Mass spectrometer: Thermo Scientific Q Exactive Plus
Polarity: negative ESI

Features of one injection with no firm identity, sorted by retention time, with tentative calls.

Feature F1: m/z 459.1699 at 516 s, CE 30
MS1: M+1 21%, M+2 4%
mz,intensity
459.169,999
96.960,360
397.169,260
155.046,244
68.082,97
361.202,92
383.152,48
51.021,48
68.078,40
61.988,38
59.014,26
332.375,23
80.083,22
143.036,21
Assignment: No formula scored well. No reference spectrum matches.

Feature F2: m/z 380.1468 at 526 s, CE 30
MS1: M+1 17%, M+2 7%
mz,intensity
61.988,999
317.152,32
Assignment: Best ion formula, uncertain: C17H22N3O7-.

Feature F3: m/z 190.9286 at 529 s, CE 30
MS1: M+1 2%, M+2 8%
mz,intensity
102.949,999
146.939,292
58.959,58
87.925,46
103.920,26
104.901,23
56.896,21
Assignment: Reads as inorganic or metal-containing ion.

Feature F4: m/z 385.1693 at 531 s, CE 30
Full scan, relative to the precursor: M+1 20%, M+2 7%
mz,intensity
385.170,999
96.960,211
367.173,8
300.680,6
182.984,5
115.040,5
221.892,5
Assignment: Best ion formula, uncertain: C19H29O6S-. Another ion of the same compound would help confirm this.

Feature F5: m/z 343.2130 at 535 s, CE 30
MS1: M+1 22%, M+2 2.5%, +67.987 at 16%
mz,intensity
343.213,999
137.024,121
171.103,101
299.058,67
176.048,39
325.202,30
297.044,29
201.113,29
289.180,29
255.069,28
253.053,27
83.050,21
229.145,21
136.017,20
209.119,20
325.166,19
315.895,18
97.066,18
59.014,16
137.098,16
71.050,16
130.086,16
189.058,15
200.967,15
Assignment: Precursor loses H2O to 325.202, 3 H2O to 289.180. Peaks explained: 171.103 C9H15O3-, 137.024 C7H5O3-. Best ion formula, uncertain: C18H31O6-.

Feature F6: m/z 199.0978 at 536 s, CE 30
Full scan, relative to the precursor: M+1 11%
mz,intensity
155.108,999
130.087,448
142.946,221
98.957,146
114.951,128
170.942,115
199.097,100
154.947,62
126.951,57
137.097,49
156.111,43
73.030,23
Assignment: Precursor loses CO2 to 155.108. Assigned ions: 155.108 C9H15O2-, 137.097 C9H13O-. C10H15O4-; most likely C10H16O4 as [M-H]-. No structure assigned. Some main peaks are unassigned, so the spectrum may be mixed.

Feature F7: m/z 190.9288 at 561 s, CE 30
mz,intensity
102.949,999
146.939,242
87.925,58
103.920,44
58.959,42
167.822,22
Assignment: Reads as inorganic or metal-containing ion.

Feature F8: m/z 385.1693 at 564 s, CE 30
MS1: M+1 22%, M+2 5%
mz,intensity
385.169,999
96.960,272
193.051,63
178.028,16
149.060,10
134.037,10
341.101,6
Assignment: Best ion formula, uncertain: C19H29O6S-. Another ion of the same compound would help confirm this.
